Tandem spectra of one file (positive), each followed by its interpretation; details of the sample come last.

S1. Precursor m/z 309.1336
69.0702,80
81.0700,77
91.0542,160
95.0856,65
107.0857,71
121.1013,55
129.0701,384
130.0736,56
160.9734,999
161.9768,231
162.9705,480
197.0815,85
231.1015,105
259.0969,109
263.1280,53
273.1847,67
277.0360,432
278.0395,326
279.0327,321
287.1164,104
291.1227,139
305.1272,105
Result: The ion is C16H21O6+. A better scan would help confirm this. Much of the strong signal is not assigned to this ion. Observed at 239 s.

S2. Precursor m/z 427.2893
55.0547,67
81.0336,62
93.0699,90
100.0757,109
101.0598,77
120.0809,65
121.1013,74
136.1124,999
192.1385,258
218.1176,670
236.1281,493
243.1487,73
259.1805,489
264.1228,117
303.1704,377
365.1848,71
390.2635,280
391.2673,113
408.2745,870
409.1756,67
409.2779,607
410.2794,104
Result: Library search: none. No formula scored well. By mass alone: 136.1124 C9H14N+, 121.1013 C9H13+, 120.0809 C8H10N+, 101.0598 C5H9O2+, 100.0757 C5H10NO+, 93.0699 C7H9+, 81.0336 C5H5O+, 55.0547 C4H7+. Observed at 240 s.

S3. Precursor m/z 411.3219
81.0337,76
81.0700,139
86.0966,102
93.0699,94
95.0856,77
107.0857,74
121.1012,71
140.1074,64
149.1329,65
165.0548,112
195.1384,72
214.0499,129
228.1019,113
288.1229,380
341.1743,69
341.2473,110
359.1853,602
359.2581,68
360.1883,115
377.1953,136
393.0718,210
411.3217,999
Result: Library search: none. No formula scored well. By mass alone: 149.1329 C11H17+, 140.1074 C8H14NO+, 121.1012 C9H13+, 107.0857 C8H11+, 95.0856 C7H11+, 93.0699 C7H9+, 86.0966 C5H12N+, 81.0700 C6H9+, 81.0337 C5H5O+. Observed at 241 s.

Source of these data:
Sample origin: Homo sapiens
MS platform: Q Exactive
Preparation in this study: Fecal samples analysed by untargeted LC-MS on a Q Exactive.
Sample metadata: material: feces; clinical group: inflammatory bowel disease
Title: IBD Stool Samples Metabolomics
